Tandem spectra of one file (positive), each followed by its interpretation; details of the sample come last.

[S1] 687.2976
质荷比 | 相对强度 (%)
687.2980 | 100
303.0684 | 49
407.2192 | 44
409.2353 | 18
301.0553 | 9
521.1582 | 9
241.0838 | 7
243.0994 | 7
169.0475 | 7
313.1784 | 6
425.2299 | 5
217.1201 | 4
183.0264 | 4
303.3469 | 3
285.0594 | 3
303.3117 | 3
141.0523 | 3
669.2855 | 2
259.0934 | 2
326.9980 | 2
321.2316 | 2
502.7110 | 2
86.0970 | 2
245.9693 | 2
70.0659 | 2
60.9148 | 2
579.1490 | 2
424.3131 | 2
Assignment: Likely formula C34H48O13 ([M+Na]+, ion C34H48NaO13+). RT = 4.6 min.
Annotated peaks: 141.0523 C5H10NaO3+ | 169.0475 C6H10NaO4+ | 183.0264 C6H8NaO5+ | 217.1201 C12H18NaO2+ | 241.0838 C13H14NaO3+ | 243.0994 C13H16NaO3+ | 285.0594 C10H14NaO8+ | 301.0553 C12H13O9+ | 303.0684 C10H16NaO9+ | 313.1784 C18H26NaO3+ | 326.9980 C12H7O11+ | 407.2192 C24H32NaO4+ | 409.2353 C24H34NaO4+ | 425.2299 C24H34NaO5+ | 687.2980 C34H48NaO13+ (precursor)
Candidates for C34H48O13 [M+Na]+, with the chance of each: CC1CCCC=CCCC(=O)CC(O)CC=CC=CC(OC2OC(COC(=O)CCC(=O)O)C(O)C(O)C2O)CC=CC=CC(=O)O1 13% | Macrolactin W, CC1CCCC=CC=CC(O)CC(O)CC=CC=CC(OC(=O)CCC(=O)OC2OC(CO)C(O)C(O)C2O)CC=CC=CC(=O)O1 7% | not listed 80%

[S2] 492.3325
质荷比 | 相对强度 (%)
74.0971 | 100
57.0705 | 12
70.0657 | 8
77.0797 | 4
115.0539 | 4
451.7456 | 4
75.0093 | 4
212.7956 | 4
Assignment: Tentative formulas, best first: C28H46NO6+, score 0.71. If C28H46NO6+: main product ions: 74.0971 C4H12N+, 70.0657 C4H8N+, 57.0705 C4H9+. RT = 4.6 min

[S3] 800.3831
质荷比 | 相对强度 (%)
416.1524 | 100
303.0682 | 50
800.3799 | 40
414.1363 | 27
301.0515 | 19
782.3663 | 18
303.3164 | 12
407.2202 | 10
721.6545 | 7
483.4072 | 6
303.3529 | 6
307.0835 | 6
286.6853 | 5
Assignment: Likely formula C40H59NO14 ([M+Na]+, ion C40H59NNaO14+). RT = 4.7 min.
Annotated peaks: 407.2202 C24H32NaO4+ | 414.1363 C16H25NNaO10+ | 416.1524 C16H27NNaO10+ | 800.3799 C40H59NNaO14+ (precursor)

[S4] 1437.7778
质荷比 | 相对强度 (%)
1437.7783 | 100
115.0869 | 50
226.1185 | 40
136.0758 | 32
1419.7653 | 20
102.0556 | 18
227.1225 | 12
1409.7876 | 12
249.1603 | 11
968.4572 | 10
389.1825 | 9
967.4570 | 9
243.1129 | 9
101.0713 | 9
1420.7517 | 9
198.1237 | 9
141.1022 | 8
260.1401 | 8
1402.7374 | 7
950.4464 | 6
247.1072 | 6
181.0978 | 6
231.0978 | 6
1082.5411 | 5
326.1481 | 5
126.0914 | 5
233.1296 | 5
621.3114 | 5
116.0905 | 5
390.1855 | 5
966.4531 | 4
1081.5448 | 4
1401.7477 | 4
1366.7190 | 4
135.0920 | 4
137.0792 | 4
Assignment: Precursor loses NH3 to 1420.7517, CO to 1409.7876. By mass alone: 141.1022 C7H13N2O+, 136.0758 C8H10NO+, 135.0920 C8H11N2+, 126.0914 C7H12NO+, 115.0869 C5H11N2O+, 102.0556 C4H8NO2+, 101.0713 C4H9N2O+. Often a marker: 136.0758 (tyrosine immonium); isomers are possible. RT = 4.7 min

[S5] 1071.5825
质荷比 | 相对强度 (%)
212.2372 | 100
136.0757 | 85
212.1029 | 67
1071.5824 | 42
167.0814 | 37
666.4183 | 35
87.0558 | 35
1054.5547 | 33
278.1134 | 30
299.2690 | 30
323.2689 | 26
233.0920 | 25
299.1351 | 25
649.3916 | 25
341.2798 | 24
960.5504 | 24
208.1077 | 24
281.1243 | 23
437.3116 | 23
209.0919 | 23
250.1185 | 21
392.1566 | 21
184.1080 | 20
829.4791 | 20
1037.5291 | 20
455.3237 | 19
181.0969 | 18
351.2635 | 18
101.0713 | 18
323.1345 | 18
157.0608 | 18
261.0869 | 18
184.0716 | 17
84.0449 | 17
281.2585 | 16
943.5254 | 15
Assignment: Likely formula C50H78N12O14 ([M+H]+, ion C50H79N12O14+). RT = 4.8 min.
Annotated peaks: 84.0449 C4H6NO+ | 87.0558 C3H7N2O+ | 101.0713 C4H9N2O+ | 136.0757 C8H10NO+ | 157.0608 C6H9N2O3+ | 167.0814 C8H11N2O2+ | 181.0969 C9H13N2O2+ | 184.0716 C7H10N3O3+ | 184.1080 C8H14N3O2+ | 208.1077 C10H14N3O2+ | 209.0919 C10H13N2O3+ | 212.1029 C9H14N3O3+ | 212.2372 C14H30N+ | 233.0920 C12H13N2O3+ | 250.1185 C12H16N3O3+ | 261.0869 C13H13N2O4+ | 278.1134 C13H16N3O4+ | 281.2585 C17H33N2O+ | 299.2690 C17H35N2O2+ | 323.2689 C19H35N2O2+ | 341.2798 C19H37N2O3+ | 960.5504 C45H74N11O12+ | 1054.5547 C50H76N11O14+ loss of NH3 | 1071.5824 C50H79N12O14+ (precursor)
Candidates for C50H78N12O14 [M+H]+, with the chance of each: Iturin A6, CC(C)CCCCCCCCCCC1CC(O)=NC(CC(N)=O)C(O)=NC(Cc2ccc(O)cc2)C(O)=NC(CC(N)=O)C(O)=NC(CCC(N)=O)C(=O)N2CCCC2C(O)=NC(CC(N)=O)C(O)=NC(CO)C(O)=N1 12% | CCC(C)CCCCCCCCCC1CC(=O)NC(CC(N)=O)C(=O)NC(Cc2ccc(O)cc2)C(=O)NC(CC(N)=O)C(=O)NC(CCC(N)=O)C(=O)N2CCCC2C(=O)NC(CO)C(=O)NC(CC(N)=O)C(=O)N1 3% | not listed 85%

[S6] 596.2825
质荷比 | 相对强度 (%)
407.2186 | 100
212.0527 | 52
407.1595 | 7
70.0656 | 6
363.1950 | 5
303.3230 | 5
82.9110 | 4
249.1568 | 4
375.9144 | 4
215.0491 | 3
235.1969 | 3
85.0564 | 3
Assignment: Tentative formulas, best first: C31H43NNaO9+, score 0.42. By mass alone: 70.0656 C4H8N+. RT = 4.8 min

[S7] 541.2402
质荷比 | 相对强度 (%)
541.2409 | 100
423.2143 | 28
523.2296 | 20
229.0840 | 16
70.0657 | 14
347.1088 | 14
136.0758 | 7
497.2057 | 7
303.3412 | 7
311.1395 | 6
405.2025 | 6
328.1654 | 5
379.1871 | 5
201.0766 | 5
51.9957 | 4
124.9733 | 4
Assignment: Precursor loses H2O to 523.2296, C6H10O5 to 379.1871. By mass alone: 136.0758 C8H10NO+, 70.0657 C4H8N+. Often a marker: 136.0758 (tyrosine immonium), 70.0657 (proline immonium); isomers are possible. RT = 4.8 min

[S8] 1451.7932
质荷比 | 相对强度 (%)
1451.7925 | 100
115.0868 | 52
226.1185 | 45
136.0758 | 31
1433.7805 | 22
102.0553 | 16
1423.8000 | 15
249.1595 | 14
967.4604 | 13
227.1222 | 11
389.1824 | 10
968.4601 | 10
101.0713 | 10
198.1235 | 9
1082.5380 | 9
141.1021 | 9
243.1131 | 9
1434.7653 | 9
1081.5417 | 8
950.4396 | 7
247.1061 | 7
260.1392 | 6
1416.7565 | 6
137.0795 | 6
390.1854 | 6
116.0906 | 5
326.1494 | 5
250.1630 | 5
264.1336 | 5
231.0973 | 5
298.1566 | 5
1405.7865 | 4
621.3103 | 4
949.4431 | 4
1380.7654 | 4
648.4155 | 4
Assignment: Likely formula C71H108N12O20 ([M+H]+, ion C71H109N12O20+). What was isolated is the M+2 isotope of that ion. RT = 4.8 min

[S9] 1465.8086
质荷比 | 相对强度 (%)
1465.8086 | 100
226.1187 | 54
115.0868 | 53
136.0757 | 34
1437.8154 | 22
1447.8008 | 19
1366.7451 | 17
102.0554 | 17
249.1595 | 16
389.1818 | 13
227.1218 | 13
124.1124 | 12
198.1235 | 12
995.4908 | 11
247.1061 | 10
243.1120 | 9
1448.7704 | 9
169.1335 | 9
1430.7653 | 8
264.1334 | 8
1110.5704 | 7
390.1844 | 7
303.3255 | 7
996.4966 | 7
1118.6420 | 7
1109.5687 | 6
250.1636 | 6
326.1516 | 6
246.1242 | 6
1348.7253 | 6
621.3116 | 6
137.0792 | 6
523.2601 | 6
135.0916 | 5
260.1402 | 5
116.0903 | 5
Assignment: Likely Plipistatin, CCCCCCCCCCCCCC(O)CC(=O)NC(CCC(=O)O)C(=O)NC(CCCN)C(=O)NC1Cc2ccc(cc2)OC(=O)C(C(C)CC)NC(=O)C(Cc2ccc(O)cc2)NC(=O)C(CCC(N)=O)NC(=O)C2CCCN2C(=O)C(C)NC(=O)C(CCC(=O)O)NC(=O)C(C(C)O)NC1=O or a close isomer (C72H110N12O20, [M+H]+). Likely class: Peptidomimetics. What was isolated is the M+2 isotope of that ion. RT = 4.8 min

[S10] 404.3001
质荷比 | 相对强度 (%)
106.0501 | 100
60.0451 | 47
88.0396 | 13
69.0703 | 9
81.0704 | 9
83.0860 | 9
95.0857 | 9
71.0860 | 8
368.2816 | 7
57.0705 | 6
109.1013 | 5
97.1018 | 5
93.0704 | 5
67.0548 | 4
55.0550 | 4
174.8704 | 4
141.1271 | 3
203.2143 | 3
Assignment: [M+H]+ of C21H41NO6; a weak lead is 2-(9,10-dihydroxyoctadecanoylamino)-3-hydroxypropanoic acid, CCCCCCCCC(O)C(O)CCCCCCCC(=O)NC(CO)C(=O)O or something close to it. Likely class: Carboxylic acids and derivatives. RT = 4.8 min.
Annotated peaks: 57.0705 C4H9+ | 60.0451 C2H6NO+ | 67.0548 C5H7+ | 69.0703 C5H9+ | 71.0860 C5H11+ | 81.0704 C6H9+ | 83.0860 C6H11+ | 88.0396 C3H6NO2+ | 93.0704 C7H9+ | 95.0857 C7H11+ | 97.1018 C7H13+ | 106.0501 C3H8NO3+ | 109.1013 C8H13+
Candidates for C21H41NO6 [M+H]+, with the chance of each: 2-(9,10-dihydroxyoctadecanoylamino)-3-hydroxypropanoic acid, CCCCCCCCC(O)C(O)CCCCCCCC(=O)NC(CO)C(=O)O 54% | not listed 46%

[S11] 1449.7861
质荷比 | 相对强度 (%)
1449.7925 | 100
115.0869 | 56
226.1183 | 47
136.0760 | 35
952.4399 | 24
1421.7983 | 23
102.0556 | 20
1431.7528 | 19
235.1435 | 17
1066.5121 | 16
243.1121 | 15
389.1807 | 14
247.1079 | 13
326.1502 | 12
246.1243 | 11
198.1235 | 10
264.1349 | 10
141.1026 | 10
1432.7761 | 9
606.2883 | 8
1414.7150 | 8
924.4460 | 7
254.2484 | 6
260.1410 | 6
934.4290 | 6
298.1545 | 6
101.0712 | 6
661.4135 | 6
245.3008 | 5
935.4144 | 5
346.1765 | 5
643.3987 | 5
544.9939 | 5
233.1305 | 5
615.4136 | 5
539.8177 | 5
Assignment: [M+H]+ of C71H108N12O20; a weak lead is CCCCCCCCCCCCC(O)CC(=O)NC(CCC(=O)O)C(=O)NC(CCCN)C(=O)NC1Cc2ccc(cc2)OC(=O)C(C(C)CC)NC(=O)C(Cc2ccc(O)cc2)NC(=O)C(CCC(N)=O)NC(=O)C2CCCN2C(=O)C(C)NC(=O)C(CCC(=O)O)NC(=O)C(C(C)O)NC1=O or something close to it. Likely class: Peptidomimetics. RT = 4.9 min.
Annotated peaks: 101.0712 C4H9N2O+ | 102.0556 C4H8NO2+ | 115.0869 C5H11N2O+ | 136.0760 C8H10NO+ | 141.1026 C7H13N2O+ | 198.1235 C9H16N3O2+ | 226.1183 C10H16N3O3+ | 243.1121 C12H13N5O+• | 246.1243 C13H16N3O2+ | 247.1079 C13H15N2O3+ | 254.2484 C16H32NO+ | 260.1410 C16H20O3+• | 264.1349 C13H18N3O3+ | 326.1502 C18H20N3O3+ | 346.1765 C18H24N3O4+ | 1421.7983 C70H109N12O19+ loss of CO | 1431.7528 C71H105N11O20+• | 1449.7925 C71H109N12O20+ (precursor)

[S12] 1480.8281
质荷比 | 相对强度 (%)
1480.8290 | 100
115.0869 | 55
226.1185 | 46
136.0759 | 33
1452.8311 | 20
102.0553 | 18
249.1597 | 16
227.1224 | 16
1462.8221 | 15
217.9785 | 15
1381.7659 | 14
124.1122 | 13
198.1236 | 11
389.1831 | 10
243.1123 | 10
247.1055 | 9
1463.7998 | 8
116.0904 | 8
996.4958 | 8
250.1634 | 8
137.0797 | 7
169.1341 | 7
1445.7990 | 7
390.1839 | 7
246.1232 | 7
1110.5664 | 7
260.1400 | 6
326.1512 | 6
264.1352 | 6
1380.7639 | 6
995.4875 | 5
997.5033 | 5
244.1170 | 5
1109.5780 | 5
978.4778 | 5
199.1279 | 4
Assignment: [M+NH4]+ of C72H110N12O20; a weak lead is CCCCCCCCCCCC(C)CC(O)C(=O)NC(CCC(=O)O)C(=O)NC(CCCN)C(=O)NC1Cc2ccc(cc2)OC(=O)C(C(C)CC)NC(=O)C(Cc2ccc(O)cc2)NC(=O)C(CCC(N)=O)NC(=O)C2CCCN2C(=O)C(C)NC(=O)C(CCC(=O)O)NC(=O)C(C(C)O)NC1=O or something close to it. RT = 4.9 min.
Annotated peaks: 102.0553 C4H8NO2+ | 115.0869 C5H11N2O+ | 124.1122 C8H14N+ | 136.0759 C8H10NO+ | 169.1341 C9H17N2O+ | 198.1236 C9H16N3O2+ | 217.9785 C2H4NO11+ | 226.1185 C10H16N3O3+ | 243.1123 C14H15N2O2+ | 246.1232 C13H16N3O2+ | 247.1055 C9H11N8O+ | 249.1597 C14H21N2O2+ | 260.1400 C14H18N3O2+ | 264.1352 C13H18N3O3+ | 326.1512 C18H20N3O3+ | 1380.7639 C68H106N11O19+ | 1381.7659 C67H105N12O19+ loss of C5H9NO | 1445.7990 C72H109N12O19+ loss of H2O + NH3 | 1462.8221 C72H112N13O19+ loss of H2O | 1480.8290 C72H114N13O20+ (precursor)

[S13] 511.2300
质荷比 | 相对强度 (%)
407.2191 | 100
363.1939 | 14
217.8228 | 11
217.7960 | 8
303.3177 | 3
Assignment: Likely formula C27H36O8 ([M+Na]+, ion C27H36NaO8+). RT = 5.0 min.
Annotated peaks: 363.1939 C22H28NaO3+ | 407.2191 C24H32NaO4+
Candidates for C27H36O8 [M+Na]+, with the chance of each: 7-o-malonyl macrolactin A, CC1CCCC=CC=CC(O)CC(O)CC=CC=CC(OC(=O)CC(=O)O)CC=CC=CC(=O)O1 10% | not listed 90%

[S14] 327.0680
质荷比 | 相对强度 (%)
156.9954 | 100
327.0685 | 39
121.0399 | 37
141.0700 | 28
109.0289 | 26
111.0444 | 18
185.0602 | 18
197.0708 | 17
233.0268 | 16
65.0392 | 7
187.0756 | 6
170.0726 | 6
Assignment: Tentatively 4-(4-phenoxyphenyl)sulfonylphenol, O=S(=O)(c1ccc(O)cc1)c1ccc(Oc2ccccc2)cc1 (C18H14O4S, [M+H]+). Likely class: Benzene and substituted derivatives. RT = 5.2 min.
Annotated peaks: 65.0392 C5H5+ | 109.0289 C6H5O2+ | 111.0444 C6H7O2+ | 141.0700 C11H9+ | 156.9954 C6H5O3S+ | 185.0602 C12H9O2+ | 187.0756 C12H11O2+ | 233.0268 C12H9O3S+ loss of C6H6O | 327.0685 C18H15O4S+ (precursor)
Candidates for C18H14O4S [M+H]+, with the chance of each: 4-(4-phenoxyphenyl)sulfonylphenol, O=S(=O)(c1ccc(O)cc1)c1ccc(Oc2ccccc2)cc1 70% | 4-[4-(4-hydroxyphenyl)sulfonylphenyl]phenol, O=S(=O)(c1ccc(O)cc1)c1ccc(-c2ccc(O)cc2)cc1 6% | not listed 24%

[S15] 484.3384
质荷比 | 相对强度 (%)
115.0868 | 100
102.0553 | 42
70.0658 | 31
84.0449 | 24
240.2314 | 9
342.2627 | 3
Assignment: Likely formula C25H45N3O6 ([M+H]+, ion C25H46N3O6+). RT = 5.2 min.
Annotated peaks: 70.0658 C4H8N+ | 84.0449 C4H6NO+ | 102.0553 C4H8NO2+ | 115.0868 C5H11N2O+

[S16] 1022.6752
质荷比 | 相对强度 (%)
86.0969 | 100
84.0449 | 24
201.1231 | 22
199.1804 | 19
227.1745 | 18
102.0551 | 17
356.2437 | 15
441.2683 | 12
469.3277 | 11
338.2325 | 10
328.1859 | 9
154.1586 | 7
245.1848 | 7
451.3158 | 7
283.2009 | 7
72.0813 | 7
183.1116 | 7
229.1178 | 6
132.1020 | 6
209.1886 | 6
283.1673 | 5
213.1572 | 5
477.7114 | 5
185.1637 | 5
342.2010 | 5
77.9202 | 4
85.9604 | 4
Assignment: Likely formula C52H91N7O13 ([M+H]+, ion C52H92N7O13+). Likely class: Peptidomimetics. RT = 5.3 min.
Annotated peaks: 72.0813 C4H10N+ | 84.0449 C4H6NO+ | 86.0969 C5H12N+ | 102.0551 C4H8NO2+ | 132.1020 C6H14NO2+ | 154.1586 C10H20N+ | 199.1804 C11H23N2O+ | 201.1231 C9H17N2O3+ | 229.1178 C10H17N2O4+ | 283.1673 C15H19N6+ | 338.2325 C19H32NO4+ | 356.2437 C19H34NO5+ | 441.2683 C16H37N6O8+
Candidates for C52H91N7O13 [M+H]+, with the chance of each: Surfactin B, CC(C)CCCCCCCCC1CC(=O)NC(CCC(=O)O)C(=O)NC(CC(C)C)C(=O)NC(CC(C)C)C(=O)NC(C(C)C)C(=O)NC(CC(=O)O)C(=O)NC(CC(C)C)C(=O)NC(CC(C)C)C(=O)O1 30% | CCC(C)CCCCCCCC1CC(=O)NC(CCC(=O)O)C(=O)NC(CC(C)C)C(=O)NC(CC(C)C)C(=O)NC(C(C)C)C(=O)NC(CC(=O)O)C(=O)NC(CC(C)C)C(=O)NC(CC(C)C)C(=O)O1 17% | CCC(C)C1NC(=O)C(CC(C)C)NC(=O)C(CC(=O)O)NC(=O)C(C(C)C)NC(=O)C(CC(C)C)NC(=O)C(CC(C)C)NC(=O)C(CCC(=O)O)NC(=O)CC(CCCCCCCCC(C)C)OC1=O 16% | Surfactin, CCCCCCCCCCCC1CC(=O)NC(CCC(=O)O)C(=O)NC(CC(C)C)C(=O)NC(CC(C)C)C(=O)NC(C(C)C)C(=O)NC(CC(=O)O)C(=O)NC(CC(C)C)C(=O)NC(CC(C)C)C(=O)O1 9% | not listed 28%

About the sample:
The study covers: Botrytis cinerea, Bacillus subtilis
Acquired on: Q Exactive HF
Preparation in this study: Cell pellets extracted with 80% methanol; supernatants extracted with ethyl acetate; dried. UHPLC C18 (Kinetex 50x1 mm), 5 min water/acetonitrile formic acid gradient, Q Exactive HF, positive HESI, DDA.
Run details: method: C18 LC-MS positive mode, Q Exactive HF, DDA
Dataset: Botrytis-Bacillus - Interaction
